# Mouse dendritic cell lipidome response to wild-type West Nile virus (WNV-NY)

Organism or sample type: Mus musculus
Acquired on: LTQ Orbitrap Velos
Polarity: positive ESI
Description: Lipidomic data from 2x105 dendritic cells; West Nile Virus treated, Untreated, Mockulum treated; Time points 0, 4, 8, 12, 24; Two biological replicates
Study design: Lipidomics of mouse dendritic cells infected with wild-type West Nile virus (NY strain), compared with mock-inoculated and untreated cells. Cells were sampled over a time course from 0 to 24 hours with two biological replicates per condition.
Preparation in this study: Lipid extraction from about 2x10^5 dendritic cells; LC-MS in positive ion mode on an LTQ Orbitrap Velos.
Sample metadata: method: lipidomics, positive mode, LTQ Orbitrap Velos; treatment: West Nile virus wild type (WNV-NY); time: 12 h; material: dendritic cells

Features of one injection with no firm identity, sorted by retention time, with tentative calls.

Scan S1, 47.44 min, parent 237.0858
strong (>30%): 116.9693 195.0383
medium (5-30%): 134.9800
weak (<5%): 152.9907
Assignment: Probably not a sample metabolite as such: calcium adduct ion, CaC8H21O3S+. (p = 0.93)

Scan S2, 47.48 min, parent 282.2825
strong (>30%): 247.2445 [C18H31+] 282.2821 [C18H36NO+ (precursor)]
medium (5-30%): 95.0866 [C7H11+] 97.1022 [C7H13+] 100.0768 [C5H10NO+] 109.1023 [C8H13+] 111.0817 [C7H11O+] 111.1180 [C8H15+] 114.0926 [C6H12NO+] 121.1024 [C9H13+] 128.1083 [C7H14NO+] 135.1182 [C10H15+] 142.1240 [C8H16NO+] 149.1340 [C11H17+] 156.1399 [C9H18NO+] 163.1498 265.2555 [C18H33O+]
weak (<5%): 97.0659 [C6H9O+] 107.0867 [C8H11+] 123.1180 [C9H15+] 125.0974 [C8H13O+] 125.1338 [C9H17+] 137.1338 [C10H17+] 139.1131 [C9H15O+] 151.1496 [C11H19+] 153.1289 [C10H17O+] 165.1654 [C12H21+] 167.1445 [C11H19O+] 170.1555 [C10H20NO+] 177.1658 181.1603 [C12H21O+] 184.1713 [C11H22NO+] 191.1816 198.1874 [C12H24NO+] 212.2028 [C13H26NO+] 226.2191 [C14H28NO+]
Assignment: A weak lead: FA 18:1 amide, C18H35NO, [M+H]+. (p = 0.53)

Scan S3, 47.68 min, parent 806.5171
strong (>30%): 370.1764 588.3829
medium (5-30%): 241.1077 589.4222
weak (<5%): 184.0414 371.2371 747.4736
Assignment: Ion C48H69N3NaO6+, likely [M+Na]+ of C48H69N3O6; structure open. This scan alone may not settle the call. (p = 0.75).
Chance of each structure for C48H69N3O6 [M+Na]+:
- Irganox 3114, CC(C)(C)c1cc(Cn2c(=O)n(Cc3cc(C(C)(C)C)c(O)c(C(C)(C)C)c3)c(=O)n(Cc3cc(C(C)(C)C)c(O)c(C(C)(C)C)c3)c2=O)cc(C(C)(C)C)c1O (0.30)
- something else (0.70)

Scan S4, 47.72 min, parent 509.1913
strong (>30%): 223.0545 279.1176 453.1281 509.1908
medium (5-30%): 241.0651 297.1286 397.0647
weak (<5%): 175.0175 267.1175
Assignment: Reads as metal adduct ion. (p = 0.66)

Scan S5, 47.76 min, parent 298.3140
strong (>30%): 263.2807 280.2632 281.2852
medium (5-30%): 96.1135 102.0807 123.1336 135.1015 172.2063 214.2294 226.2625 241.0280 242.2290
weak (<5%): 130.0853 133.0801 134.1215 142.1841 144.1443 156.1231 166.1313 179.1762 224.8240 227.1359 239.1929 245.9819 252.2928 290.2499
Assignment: Best ion formula, uncertain: C19H40NO+.

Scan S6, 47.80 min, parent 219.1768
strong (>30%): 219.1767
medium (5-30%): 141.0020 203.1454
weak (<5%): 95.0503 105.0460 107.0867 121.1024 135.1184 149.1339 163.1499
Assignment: Ion C15H23O+, likely [M+H]+ of C15H22O; structure open.

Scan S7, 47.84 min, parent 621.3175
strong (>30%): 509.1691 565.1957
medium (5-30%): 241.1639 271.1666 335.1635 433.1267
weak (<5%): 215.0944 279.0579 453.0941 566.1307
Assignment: Ion formula C33H51O7P2+; adduct and structure open. This scan alone may not settle the call. Much of the strong signal is not assigned to this ion.

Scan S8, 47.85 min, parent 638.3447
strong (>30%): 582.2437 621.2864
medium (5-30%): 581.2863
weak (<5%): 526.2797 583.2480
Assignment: Best ion formula, uncertain: C33H54NO7P2+. This ion alone may not settle the call. Much of the strong signal is not assigned to this ion.

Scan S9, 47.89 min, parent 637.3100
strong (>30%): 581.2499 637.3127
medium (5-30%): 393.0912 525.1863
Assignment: Losses from the precursor: C4H8 to 581.2499. Ranked ion formulas (unconfirmed): C29H49O15+ 0.33. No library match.

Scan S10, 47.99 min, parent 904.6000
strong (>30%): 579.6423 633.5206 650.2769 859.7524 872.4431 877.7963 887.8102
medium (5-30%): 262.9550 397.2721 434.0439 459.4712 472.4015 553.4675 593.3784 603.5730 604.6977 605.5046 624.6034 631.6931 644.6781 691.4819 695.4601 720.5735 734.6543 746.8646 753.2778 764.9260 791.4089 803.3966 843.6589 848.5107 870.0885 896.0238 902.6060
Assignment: Best ion formula, uncertain: C47H87NO13P+. Much of the strong signal is not assigned to this ion.

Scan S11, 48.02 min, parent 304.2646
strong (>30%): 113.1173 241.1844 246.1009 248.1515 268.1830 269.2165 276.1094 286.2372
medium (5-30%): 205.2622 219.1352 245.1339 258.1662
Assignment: Ion formula C18H35NNaO+; adduct and structure open. This ion alone may not settle the call.

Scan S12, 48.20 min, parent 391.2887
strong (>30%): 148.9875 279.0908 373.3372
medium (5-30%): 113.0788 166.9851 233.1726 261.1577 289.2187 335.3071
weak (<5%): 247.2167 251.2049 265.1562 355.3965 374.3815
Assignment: Best ion formula, uncertain: C24H39O4+. This scan alone may not settle the call. Much of the strong signal is not assigned to this ion.

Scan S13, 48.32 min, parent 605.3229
strong (>30%): 271.1750 279.0838 335.1819 549.2325
medium (5-30%): 159.0485 215.0851 [C10H16O3P+] 222.9997 241.0660 243.1390 297.0750 353.1352 399.0907 437.1154 493.1795
weak (<5%): 213.0763 343.1467
Assignment: [M+H]+ of C33H50O6P2, probably Bis (2,4-di-tert-butylphenyl) pentaerythritol diphosphite, CC(C)(C)c1ccc(OP2OCC3(CO2)COP(Oc2ccc(C(C)(C)C)cc2C(C)(C)C)OC3)c(C(C)(C)C)c1. This scan alone may not settle the call. (p = 0.73).
Chance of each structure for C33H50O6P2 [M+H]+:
- Bis (2,4-di-tert-butylphenyl) pentaerythritol diphosphite, CC(C)(C)c1ccc(OP2OCC3(CO2)COP(Oc2ccc(C(C)(C)C)cc2C(C)(C)C)OC3)c(C(C)(C)C)c1 (0.73)
- something else (0.27)

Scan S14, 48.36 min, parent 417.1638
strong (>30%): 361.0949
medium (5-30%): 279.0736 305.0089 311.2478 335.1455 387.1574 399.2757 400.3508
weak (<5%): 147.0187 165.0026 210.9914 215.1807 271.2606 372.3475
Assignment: Ion formula C19H31O6P2+; adduct and structure open. This scan alone may not settle the call.

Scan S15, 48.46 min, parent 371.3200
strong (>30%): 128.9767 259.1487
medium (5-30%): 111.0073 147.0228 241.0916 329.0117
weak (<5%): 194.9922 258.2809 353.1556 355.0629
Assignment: Ion formula C22H43O4+; adduct and structure open. This scan alone may not settle the call. Much of the strong signal is not assigned to this ion.

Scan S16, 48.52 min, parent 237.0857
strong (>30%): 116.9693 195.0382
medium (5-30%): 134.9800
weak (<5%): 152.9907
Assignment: Probably not a sample metabolite as such: calcium adduct ion, CaC8H21O3S+. (p = 0.93)
